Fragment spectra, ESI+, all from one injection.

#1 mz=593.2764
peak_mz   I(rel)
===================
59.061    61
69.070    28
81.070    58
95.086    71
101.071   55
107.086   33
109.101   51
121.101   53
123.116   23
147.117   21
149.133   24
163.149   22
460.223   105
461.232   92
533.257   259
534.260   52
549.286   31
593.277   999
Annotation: Ion formula probably C35H37N4O5+. RT 5.5 min.
Annotated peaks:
- 593.277 = precursor
- 549.286 = C34H37N4O3+ (loss of CO2)
- 533.257 = C33H33N4O3+ (loss of C2H4O2)
- 460.223 = C27H30N3O4+
- 163.149 = C12H19+
- 149.133 = C11H17+
- 147.117 = C11H15+
- 123.116 = C9H15+
- 121.101 = C9H13+
- 109.101 = C8H13+
- 107.086 = C8H11+
- 101.071 = C4H9N2O+
- 95.086 = C7H11+
- 81.070 = C6H9+
- 69.070 = C5H9+
- 59.061 = C2H7N2+

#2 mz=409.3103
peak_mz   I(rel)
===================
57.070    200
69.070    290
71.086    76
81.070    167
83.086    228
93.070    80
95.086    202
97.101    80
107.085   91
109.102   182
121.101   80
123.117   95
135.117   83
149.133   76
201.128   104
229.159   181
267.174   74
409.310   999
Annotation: Ion formula probably C28H41O2+. RT 5.6 min.
Annotated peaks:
- 409.310 = precursor
- 267.174 = C19H23O+
- 229.159 = C16H21O+
- 201.128 = C14H17O+
- 149.133 = C11H17+
- 135.117 = C10H15+
- 123.117 = C9H15+
- 121.101 = C9H13+
- 109.102 = C8H13+
- 107.085 = C8H11+
- 97.101 = C7H13+
- 95.086 = C7H11+
- 93.070 = C7H9+
- 83.086 = C6H11+
- 81.070 = C6H9+
- 71.086 = C5H11+
- 69.070 = C5H9+
- 57.070 = C4H9+

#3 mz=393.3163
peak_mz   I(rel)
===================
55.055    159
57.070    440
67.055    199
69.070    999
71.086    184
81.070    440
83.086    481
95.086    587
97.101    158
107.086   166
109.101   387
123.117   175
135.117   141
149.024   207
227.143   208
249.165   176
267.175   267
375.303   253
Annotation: Ion formula probably C28H41O+. This scan alone may not settle the call. RT 5.6 min.
Annotated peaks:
- 375.303 = C28H39+ (loss of H2O)
- 267.175 = C19H23O+
- 249.165 = C19H21+
- 227.143 = C16H19O+
- 135.117 = C10H15+
- 123.117 = C9H15+
- 109.101 = C8H13+
- 107.086 = C8H11+
- 97.101 = C7H13+
- 95.086 = C7H11+
- 83.086 = C6H11+
- 81.070 = C6H9+
- 71.086 = C5H11+
- 69.070 = C5H9+
- 67.055 = C5H7+
- 57.070 = C4H9+
- 55.055 = C4H7+

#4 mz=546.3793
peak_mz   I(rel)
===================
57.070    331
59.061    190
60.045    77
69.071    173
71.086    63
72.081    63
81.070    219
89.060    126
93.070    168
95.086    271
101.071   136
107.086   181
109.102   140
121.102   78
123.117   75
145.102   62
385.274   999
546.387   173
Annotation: C32H52NO6+; most likely C32H48O6 as [M+NH4]+. No structure assigned. This scan alone may not settle the call. RT 5.6 min.
Annotated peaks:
- 385.274 = C25H37O3+
- 145.102 = C11H13+
- 123.117 = C9H15+
- 121.102 = C9H13+
- 109.102 = C8H13+
- 107.086 = C8H11+
- 95.086 = C7H11+
- 93.070 = C7H9+
- 81.070 = C6H9+
- 71.086 = C5H11+
- 69.071 = C5H9+
- 57.070 = C4H9+

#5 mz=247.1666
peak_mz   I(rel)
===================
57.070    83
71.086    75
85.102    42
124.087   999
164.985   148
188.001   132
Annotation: Ion formula probably C12H19N6+. This spectrum alone may not be enough to confirm it. RT 5.6 min.
Annotated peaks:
- 124.087 = C6H10N3+
- 85.102 = C6H13+
- 71.086 = C5H11+
- 57.070 = C4H9+

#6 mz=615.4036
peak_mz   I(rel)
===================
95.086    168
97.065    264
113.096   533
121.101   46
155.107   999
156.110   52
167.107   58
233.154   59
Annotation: Ion formula probably C40H55O5+. RT 5.6 min.
Annotated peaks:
- 233.154 = C15H21O2+
- 167.107 = C10H15O2+
- 155.107 = C9H15O2+
- 121.101 = C9H13+
- 113.096 = C7H13O+
- 97.065 = C6H9O+
- 95.086 = C7H11+

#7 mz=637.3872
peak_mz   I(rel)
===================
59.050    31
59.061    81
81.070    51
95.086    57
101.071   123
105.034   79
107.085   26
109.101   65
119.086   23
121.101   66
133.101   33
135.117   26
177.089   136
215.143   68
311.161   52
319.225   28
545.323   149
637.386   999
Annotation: C40H54NaO5+; most likely C40H54O5 as [M+Na]+. No structure assigned. This ion alone may not settle the call. RT 5.6 min.
Annotated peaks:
- 637.386 = precursor
- 545.323 = C33H46NaO5+ (loss of C7H8)
- 319.225 = C18H32NaO3+
- 311.161 = C18H24NaO3+
- 215.143 = C15H19O+
- 177.089 = C9H14NaO2+
- 135.117 = C10H15+
- 133.101 = C10H13+
- 121.101 = C9H13+
- 119.086 = C9H11+
- 109.101 = C8H13+
- 107.085 = C8H11+
- 105.034 = C7H5O+
- 95.086 = C7H11+
- 81.070 = C6H9+
- 59.050 = C3H7O+

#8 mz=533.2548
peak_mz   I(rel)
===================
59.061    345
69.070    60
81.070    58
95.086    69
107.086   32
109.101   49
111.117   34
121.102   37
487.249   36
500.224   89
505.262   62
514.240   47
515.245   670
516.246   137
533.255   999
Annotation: Ion formula probably C33H33N4O3+. RT 5.6 min.
Annotated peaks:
- 533.255 = precursor
- 515.245 = C33H31N4O2+ (loss of H2O)
- 505.262 = C32H33N4O2+ (loss of CO)
- 500.224 = C32H28N4O2+•
- 487.249 = C32H31N4O+ (loss of CH2O2)
- 121.102 = C9H13+
- 111.117 = C8H15+
- 109.101 = C8H13+
- 107.086 = C8H11+
- 95.086 = C7H11+
- 81.070 = C6H9+
- 69.070 = C5H9+
- 59.061 = C2H7N2+

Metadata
Source given for the study: environmental samples
Instrument: Q Exactive
Preparation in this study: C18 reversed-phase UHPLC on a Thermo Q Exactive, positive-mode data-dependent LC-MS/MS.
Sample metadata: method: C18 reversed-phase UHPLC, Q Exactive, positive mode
Data set: EMP 500 Metabolomics
MassIVE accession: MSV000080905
